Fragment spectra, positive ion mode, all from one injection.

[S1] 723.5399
{146.981, 1} / {500.483, 1} / {540.474, 19} / {664.467, 33} = C36H68NNaO6P+ loss of C3H9N / {721.231, 1} / {723.540, 100} = C39H77N2NaO6P+ (precursor)
Assignment: A weak lead: SM 34:2;O2, C39H77N2O6P, [M+Na]+. Estimated probability 0.55. tR 5.3 min.

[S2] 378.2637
{55.057, 8} / {83.084, 13} / {100.112, 100} = C6H14N+ / {149.023, 7} = C8H5O3+ / {227.183, 10} / {262.054, 11} / {293.185, 7} / {343.217, 14} / {361.276, 8} / {378.263, 80} = C22H36NO4+ (precursor)
Assignment: Best ion formula, uncertain: C22H36NO4+. Estimated probability 0.80. tR 5.3 min.

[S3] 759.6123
{184.072, 20} / {701.557, 100} = C42H79NaO4P+ loss of C2H6N2 / {759.607, 19} = C44H85N2NaO4P+ (precursor)
Assignment: Best ion formula, uncertain: C44H85N2NaO4P+. This scan alone may not settle the call. Estimated probability 0.71. tR 5.3 min.

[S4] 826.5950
{184.073, 17} = C5H15NO4P+ / {808.584, 93} = C46H83NO8P+ loss of H2O / {826.591, 100} = C46H85NO9P+ (precursor)
Assignment: A weak lead: PC 38:4;O, C46H84NO9P, [M+H]+. This scan alone may not settle the call. Estimated probability 0.66. tR 5.3 min.

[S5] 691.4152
{301.140, 32} = C16H22NaO4+ / {413.266, 100} / {691.412, 40} = C40H60NaO8+ (precursor)
Assignment: Best ion formula, uncertain: C40H60NaO8+. This scan alone may not settle the call. Estimated probability 0.84. tR 5.4 min.

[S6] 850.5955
{184.072, 21} = C5H15NO4P+ / {645.484, 4} / {667.471, 46} = C38H68O7P+ / {791.465, 54} / {832.582, 100} = C48H83NO8P+ loss of H2O / {847.830, 6}
Assignment: Likely the lipid PC 40:6;O (C48H84NO9P, [M+H]+). This scan alone may not settle the call. Estimated probability 0.81. tR 5.4 min.

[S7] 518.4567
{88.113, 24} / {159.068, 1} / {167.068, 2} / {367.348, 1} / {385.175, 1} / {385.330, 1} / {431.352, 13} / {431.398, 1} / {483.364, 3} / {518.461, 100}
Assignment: Tentative formulas, best first: C33H60NO3+, score 0.55. If right, neutral C33H59NO3, [M+H]+. Under C33H60NO3+: fragment formulas: 431.352 C28H47O3+, 88.113 C5H14N+. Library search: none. tR 5.5 min.

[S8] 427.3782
{121.102, 8} = C9H13+ / {139.110, 12} / {149.017, 10} / {185.117, 89} = C10H17O3+ / {262.970, 19} / {315.256, 11} / {341.124, 8} / {383.179, 16} / {410.427, 17} / {427.375, 100} = C26H51O4+ (precursor)
Assignment: C26H51O4+; most likely C26H50O4 as [M+H]+. No structure assigned. Class: Fatty Acyls. Estimated probability 0.81. tR 5.6 min.
Possible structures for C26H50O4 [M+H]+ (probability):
- 0.14 Dioctyl sebacate, CCCCCCCCOC(=O)CCCCCCCCC(=O)OCCCCCCCC
- 0.09 bis (2ethylhexyl) sebacate, CCCCC(CC)COC(=O)CCCCCCCCC(=O)OCC(CC)CCCC
- 0.05 bis(2-ethylhexyl) 2-ethyloctanedioate, CCCCC(CC)COC(=O)CCCCCC(CC)C(=O)OCC(CC)CCCC
- 0.72 none of these

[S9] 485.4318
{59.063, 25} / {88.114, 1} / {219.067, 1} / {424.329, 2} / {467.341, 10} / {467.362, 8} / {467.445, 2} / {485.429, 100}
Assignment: Ion formula C28H57N2O4+; adduct and structure open. This ion alone may not settle the call. tR 5.6 min.

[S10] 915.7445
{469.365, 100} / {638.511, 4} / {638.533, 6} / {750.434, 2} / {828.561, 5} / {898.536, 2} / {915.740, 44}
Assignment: Best ion formula, uncertain: C58H100NaO6+. This scan alone may not settle the call. Estimated probability 0.73. tR 5.6 min.

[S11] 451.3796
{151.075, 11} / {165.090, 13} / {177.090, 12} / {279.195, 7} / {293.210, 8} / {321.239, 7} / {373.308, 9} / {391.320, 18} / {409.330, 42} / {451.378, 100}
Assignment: Formula: undetermined. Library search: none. tR 5.6 min.

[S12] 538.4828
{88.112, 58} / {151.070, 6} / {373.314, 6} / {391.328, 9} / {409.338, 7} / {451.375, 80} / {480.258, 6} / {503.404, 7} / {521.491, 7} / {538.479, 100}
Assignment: Low-mass fragments fit 88.112 C5H14N+. Tentative formulas, best first: C33H64NO4+, score 0.67. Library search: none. tR 5.6 min.

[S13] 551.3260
{327.079, 15} = C18H16O4P+ / {383.140, 33} = C22H24O4P+ / {439.203, 68} = C26H32O4P+ / {495.262, 57} / {551.327, 100} = C34H48O4P+ (precursor)
Assignment: Tentatively bis(2,4-ditert-butylphenyl) phenyl phosphate, CC(C)(C)c1ccc(OP(=O)(Oc2ccccc2)Oc2ccc(C(C)(C)C)cc2C(C)(C)C)c(C(C)(C)C)c1 (C34H47O4P, [M+H]+). Class: Organic phosphoric acids and derivatives. Estimated probability 0.55. tR 5.7 min.
Possible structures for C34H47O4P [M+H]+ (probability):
- 0.55 bis(2,4-ditert-butylphenyl) phenyl phosphate, CC(C)(C)c1ccc(OP(=O)(Oc2ccccc2)Oc2ccc(C(C)(C)C)cc2C(C)(C)C)c(C(C)(C)C)c1
- 0.45 none of these

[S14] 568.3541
{327.078, 5} = C18H16O4P+ / {383.142, 14} = C22H24O4P+ / {439.203, 45} = C26H32O4P+ / {495.264, 42} = C30H40O4P+ loss of C4H11N / {551.328, 100} = C34H48O4P+ loss of NH3 / {568.355, 16} = C34H51NO4P+ (precursor)
Assignment: C34H51NO4P+; most likely C34H47O4P as [M+NH4]+. No structure assigned. Estimated probability 0.90. tR 5.7 min.
Possible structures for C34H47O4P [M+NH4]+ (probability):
- 0.22 bis(2,4-ditert-butylphenyl) phenyl phosphate, CC(C)(C)c1ccc(OP(=O)(Oc2ccccc2)Oc2ccc(C(C)(C)C)cc2C(C)(C)C)c(C(C)(C)C)c1
- 0.12 CC(C)(C)c1ccc(OP(=O)(Oc2ccc(C(C)(C)C)cc2)Oc2ccc(C(C)(C)C)cc2C(C)(C)C)cc1 (in silico)
- 0.66 none of these

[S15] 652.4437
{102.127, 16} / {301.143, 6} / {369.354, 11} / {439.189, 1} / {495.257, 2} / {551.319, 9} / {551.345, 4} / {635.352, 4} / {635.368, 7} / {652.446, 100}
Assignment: Low-mass fragments fit 102.127 C6H16N+. Tentative formulas, best first: C36H62NO9+, score 0.14. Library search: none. tR 5.7 min.

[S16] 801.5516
{203.142, 9} = C14H19O+ / {219.174, 100} = C15H23O+ / {220.029, 10} / {220.146, 6} / {220.257, 8} / {672.403, 4} = C40H54N3O6+ / {728.465, 16} = C44H62N3O6+ loss of C4H11N / {784.526, 44} = C48H70N3O6+ loss of NH3 / {799.000, 5} / {801.553, 54} = C48H73N4O6+ (precursor)
Assignment: Tentatively Irganox 3114, CC(C)(C)c1cc(Cn2c(=O)n(Cc3cc(C(C)(C)C)c(O)c(C(C)(C)C)c3)c(=O)n(Cc3cc(C(C)(C)C)c(O)c(C(C)(C)C)c3)c2=O)cc(C(C)(C)C)c1O (C48H69N3O6, [M+NH4]+). Class: Benzene and substituted derivatives. Estimated probability 0.66. tR 5.7 min.
Possible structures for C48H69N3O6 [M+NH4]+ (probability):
- 0.66 Irganox 3114, CC(C)(C)c1cc(Cn2c(=O)n(Cc3cc(C(C)(C)C)c(O)c(C(C)(C)C)c3)c(=O)n(Cc3cc(C(C)(C)C)c(O)c(C(C)(C)C)c3)c2=O)cc(C(C)(C)C)c1O
- 0.34 none of these

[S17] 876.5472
{671.506, 1} / {693.486, 14} / {778.542, 1} / {817.479, 13} = C47H71NaO8P+ loss of C3H9N / {876.554, 100} = C50H80NNaO8P+ (precursor)
Assignment: Likely the lipid PC 42:10 (C50H80NO8P, [M+Na]+). This scan alone may not settle the call. Estimated probability 0.82. tR 5.7 min.

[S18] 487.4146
{151.075, 6} = C9H11O2+ / {165.091, 29} = C10H13O2+ / {177.092, 7} / {179.070, 6} = C10H11O3+ / {191.105, 7} = C12H15O2+ / {203.106, 22} = C13H15O2+ / {231.139, 6} = C15H19O2+ / {427.356, 51} = C29H47O2+ loss of C3H8O / {445.366, 11} = C29H49O3+ loss of C3H6 / {487.414, 100} = C32H55O3+ (precursor)
Assignment: Best ion formula, uncertain: C32H55O3+. Estimated probability 0.80. tR 5.9 min.
Possible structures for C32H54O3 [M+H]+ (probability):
- 0.21 C=CCOCc1c(O)c(C)c(C)c2c1CCC(C)(CCCC(C)CCCC(C)CCCC(C)C)O2
- 0.19 Cc1c(C)c2c(c(C)c1OCC1CO1)CCC(C)(CCCC(C)CCCC(C)CCCC(C)C)O2
- 0.08 Cc1c(C)c2c(c(C)c1O)CC(CC1CO1)C(C)(CCCC(C)CCCC(C)CCCC(C)C)O2
- 0.06 Cc1c(C)c2c(c(C)c1O)CC(OC1CC1)C(C)(CCCC(C)CCCC(C)CCCC(C)C)O2
- 0.46 none of these

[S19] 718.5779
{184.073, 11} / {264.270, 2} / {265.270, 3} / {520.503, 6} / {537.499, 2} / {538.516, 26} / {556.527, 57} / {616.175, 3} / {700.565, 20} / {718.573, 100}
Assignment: Precursor loses H2O to 700.565, C6H10O5 to 556.527, C6H12O6 to 538.516. Formula: undetermined. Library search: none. tR 6.0 min.

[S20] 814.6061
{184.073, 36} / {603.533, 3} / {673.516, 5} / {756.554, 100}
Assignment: Best ion formula, uncertain: C47H86NNaO6P+. This ion alone may not settle the call. tR 6.0 min.

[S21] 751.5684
{568.505, 14} / {692.497, 23} = C38H72NNaO6P+ loss of C3H9N / {751.572, 100} = C41H81N2NaO6P+ (precursor)
Assignment: [M+Na]+ of SM 36:2;O2, C41H81N2O6P. Estimated probability 0.96. tR 6.1 min.

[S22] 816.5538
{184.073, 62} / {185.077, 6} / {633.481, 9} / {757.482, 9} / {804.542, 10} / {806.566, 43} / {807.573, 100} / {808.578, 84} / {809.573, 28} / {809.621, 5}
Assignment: Best ion formula, uncertain: C45H80NNaO8P+. This scan alone may not settle the call. tR 6.1 min.

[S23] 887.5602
{341.304, 13} = C21H41O3+ / {627.535, 100} = C41H71O4+ / {805.556, 6} = C43H82O11P+ loss of C4H2O2 / {828.545, 6} / {829.543, 4} / {829.579, 2} / {829.612, 2} / {887.561, 57} = C47H84O13P+ (precursor)
Assignment: A weak lead: PI 38:4, C47H83O13P, [M+H]+. Estimated probability 0.59. tR 6.1 min.

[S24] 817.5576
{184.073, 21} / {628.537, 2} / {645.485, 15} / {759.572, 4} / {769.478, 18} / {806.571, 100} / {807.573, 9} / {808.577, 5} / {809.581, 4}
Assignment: Best ion formula, uncertain: C45H80NNaO8P+. The selected precursor is its M+1 isotope peak. tR 6.2 min.

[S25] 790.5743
{184.073, 17} = C5H15NO4P+ / {550.328, 1} = C30H49NO6P+ / {649.519, 13} / {788.049, 1} / {790.572, 100} = C46H81NO7P+ (precursor)
Assignment: Likely the lipid PC O-38:7 (C46H80NO7P, [M+H]+). Estimated probability 0.86. tR 6.5 min.

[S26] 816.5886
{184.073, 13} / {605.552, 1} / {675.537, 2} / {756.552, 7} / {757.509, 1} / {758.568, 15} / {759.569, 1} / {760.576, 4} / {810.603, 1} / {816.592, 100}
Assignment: Ion formula C48H83NO7P+; adduct and structure open. tR 6.6 min.

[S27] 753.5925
{478.313, 3} / {570.520, 31} = C36H69NNaO2+ / {579.536, 8} / {580.537, 100} / {584.508, 3} / {612.526, 4} / {694.514, 60} = C38H74NNaO6P+ loss of C3H9N / {713.417, 3} / {734.586, 6} / {735.582, 4} = C41H81N2NaO5P+ loss of H2O
Assignment: C41H83N2NaO6P+; most likely C41H83N2O6P as [M+Na]+. No structure assigned. Class: Sphingolipids. Estimated probability 0.82. tR 6.6 min.

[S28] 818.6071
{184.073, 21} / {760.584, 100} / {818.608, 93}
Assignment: Best ion formula, uncertain: C48H85NO7P+. This scan alone may not settle the call. tR 6.7 min.

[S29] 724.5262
{203.178, 3} / {266.283, 3} = C18H36N+ / {269.226, 3} = C20H29+ / {279.267, 3} = C19H35O+ / {361.273, 68} = C23H37O3+ / {364.261, 44} = C18H39NO4P+ / {484.281, 8} = C25H43NO6P+ / {583.508, 27} = C39H67O3+ / {706.519, 4} = C41H73NO6P+ loss of H2O / {724.528, 100} = C41H75NO7P+ (precursor)
Assignment: A weak lead: PE O-36:5, C41H74NO7P, [M+H]+. Estimated probability 0.59. tR 6.7 min.

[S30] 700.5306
{266.284, 2} = C18H36N+ / {279.265, 2} / {337.273, 46} = C21H37O3+ / {364.261, 19} / {460.284, 4} = C23H43NO6P+ / {537.494, 2} / {559.510, 12} = C37H67O3+ / {559.547, 2} / {682.517, 1} / {700.528, 100} = C39H75NO7P+ (precursor)
Assignment: A weak lead: PE O-34:3, C39H74NO7P, [M+H]+. Estimated probability 0.57. tR 6.8 min.

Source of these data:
Organism or sample type: Mus musculus
Study design: Male C57BL6 mice were fed control or high-fat diet, some given streptozotocin, and some switched back from high-fat to control chow (diet reversal). Plasma, sciatic nerve and dorsal root ganglia were collected at 16 or 24 weeks of age to study effects on neuropathy by lipidomics.
Material: plasma
Treatment: high-fat diet
Strain: C57BL/6
Time: 24 weeks of age
Title: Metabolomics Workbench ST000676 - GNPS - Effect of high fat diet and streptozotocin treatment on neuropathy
